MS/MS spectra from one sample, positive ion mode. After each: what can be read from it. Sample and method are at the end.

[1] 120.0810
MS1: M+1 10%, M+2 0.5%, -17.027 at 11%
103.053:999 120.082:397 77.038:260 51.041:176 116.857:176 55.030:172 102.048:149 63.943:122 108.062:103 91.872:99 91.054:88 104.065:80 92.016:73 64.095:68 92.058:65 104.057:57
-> The ion is C8H10N+. A better scan would help confirm this. RT 1.0 min. CE 15.

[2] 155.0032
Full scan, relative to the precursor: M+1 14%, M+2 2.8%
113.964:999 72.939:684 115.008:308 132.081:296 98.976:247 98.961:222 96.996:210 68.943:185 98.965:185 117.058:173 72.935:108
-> Likely inorganic or metal-containing ion. A better scan would help confirm this. Confidence 0.78. RT 1.2 min. CE 15.

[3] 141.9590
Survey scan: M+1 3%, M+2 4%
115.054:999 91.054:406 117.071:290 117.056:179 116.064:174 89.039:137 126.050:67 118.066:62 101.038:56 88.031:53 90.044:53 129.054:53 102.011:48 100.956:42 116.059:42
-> No annotation. RT 2.1 min. CE 15.

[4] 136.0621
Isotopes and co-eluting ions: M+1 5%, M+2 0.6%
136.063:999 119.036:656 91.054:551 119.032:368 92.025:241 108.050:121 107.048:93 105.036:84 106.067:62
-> The ion is C5H6N5+. RT 0.9 min. CE 15.

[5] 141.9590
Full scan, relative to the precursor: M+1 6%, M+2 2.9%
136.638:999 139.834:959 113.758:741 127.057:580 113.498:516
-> Likely inorganic or metal-containing ion. A better scan would help confirm this. Confidence 0.78. RT 1.8 min. CE 15.

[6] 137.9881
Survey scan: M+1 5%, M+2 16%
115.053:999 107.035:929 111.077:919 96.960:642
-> Likely inorganic or metal-containing ion. A better scan would help confirm this. Confidence 0.78. RT 1.0 min. CE 15.

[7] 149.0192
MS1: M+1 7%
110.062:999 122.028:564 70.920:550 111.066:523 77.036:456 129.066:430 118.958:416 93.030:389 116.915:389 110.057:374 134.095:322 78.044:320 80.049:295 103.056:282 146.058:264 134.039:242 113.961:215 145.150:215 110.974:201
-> Unknown. RT 1.0 min. CE 15.

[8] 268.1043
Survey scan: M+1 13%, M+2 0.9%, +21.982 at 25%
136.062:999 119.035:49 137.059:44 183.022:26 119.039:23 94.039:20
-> Likely Adenosine, Nc1ncnc2c1ncn2C1OC(CO)C(O)C1O (C10H13N5O4, [M+H]+). Confidence 0.83. RT 0.9 min. CE 15.
Ranked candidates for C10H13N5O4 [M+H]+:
- Adenosine, Nc1ncnc2c1ncn2C1OC(CO)C(O)C1O, p=83%
- not listed, p=17%
Peaks:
- 136.062 = C5H6N5+ protonated adenine

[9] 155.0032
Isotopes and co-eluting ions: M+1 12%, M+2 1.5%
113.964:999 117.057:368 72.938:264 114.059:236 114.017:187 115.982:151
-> Likely inorganic or metal-containing ion. A better scan would help confirm this. Confidence 0.78. RT 1.9 min. CE 15.

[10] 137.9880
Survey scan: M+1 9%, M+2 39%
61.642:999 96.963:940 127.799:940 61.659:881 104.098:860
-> Likely inorganic or metal-containing ion. A better scan would help confirm this. Confidence 0.78. RT 1.2 min. CE 15.

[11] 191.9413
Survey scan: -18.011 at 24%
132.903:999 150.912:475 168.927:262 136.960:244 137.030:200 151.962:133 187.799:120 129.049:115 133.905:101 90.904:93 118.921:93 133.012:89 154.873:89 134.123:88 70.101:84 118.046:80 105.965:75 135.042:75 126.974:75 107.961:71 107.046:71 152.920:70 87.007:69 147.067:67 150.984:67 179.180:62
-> Likely inorganic or metal-containing ion. A better scan would help confirm this. Confidence 0.78. RT 1.3 min. CE 15.

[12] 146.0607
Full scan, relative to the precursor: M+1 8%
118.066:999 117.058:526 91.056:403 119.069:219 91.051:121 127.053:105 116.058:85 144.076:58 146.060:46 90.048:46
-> Neutral losses: CO to 118.066. RT 2.1 min. CE 15.

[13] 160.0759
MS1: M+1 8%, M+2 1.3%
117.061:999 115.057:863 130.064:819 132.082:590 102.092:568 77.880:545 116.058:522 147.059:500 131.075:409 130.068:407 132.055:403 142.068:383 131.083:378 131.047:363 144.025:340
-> The ion is C10H10NO+. A better scan would help confirm this. Much of the strong signal is not assigned to this ion. RT 0.9 min. CE 15.

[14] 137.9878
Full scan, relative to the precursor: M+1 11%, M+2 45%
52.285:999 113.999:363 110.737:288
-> Likely inorganic or metal-containing ion. A better scan would help confirm this. Confidence 0.78. RT 1.3 min. CE 15.

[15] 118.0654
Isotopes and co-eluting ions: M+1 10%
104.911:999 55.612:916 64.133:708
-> The ion is C8H8N+. May be an in-source fragment. Much of the strong signal is not assigned to this ion. RT 2.1 min. CE 15.

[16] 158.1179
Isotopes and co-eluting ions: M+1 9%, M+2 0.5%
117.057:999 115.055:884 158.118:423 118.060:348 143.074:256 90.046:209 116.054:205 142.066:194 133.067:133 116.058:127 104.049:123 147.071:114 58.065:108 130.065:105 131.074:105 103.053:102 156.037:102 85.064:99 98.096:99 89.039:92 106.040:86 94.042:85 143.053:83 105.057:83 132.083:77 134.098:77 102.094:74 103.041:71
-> Best ion formula, uncertain: C8H16NO2+. Much of the strong signal is not assigned to this ion. RT 0.9 min. CE 15.

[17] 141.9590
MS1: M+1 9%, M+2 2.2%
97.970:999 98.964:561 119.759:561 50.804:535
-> Likely inorganic or metal-containing ion. A better scan would help confirm this. Confidence 0.78. RT 1.5 min. CE 15.

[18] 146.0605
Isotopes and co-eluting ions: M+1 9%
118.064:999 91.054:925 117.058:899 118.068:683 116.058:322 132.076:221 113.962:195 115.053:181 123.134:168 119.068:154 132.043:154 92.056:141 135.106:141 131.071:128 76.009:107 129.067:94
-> The ion is C9H8NO+. RT 1.1 min. CE 15.

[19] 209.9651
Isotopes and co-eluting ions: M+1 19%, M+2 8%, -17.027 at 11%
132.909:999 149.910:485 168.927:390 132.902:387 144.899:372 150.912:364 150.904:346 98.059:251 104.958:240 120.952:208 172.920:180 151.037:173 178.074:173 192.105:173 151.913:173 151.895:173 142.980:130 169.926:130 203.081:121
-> Likely inorganic or metal-containing ion. A better scan would help confirm this. Confidence 0.78. RT 1.8 min. CE 15.

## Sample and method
Instrument: Waters SYNAPT G2-S
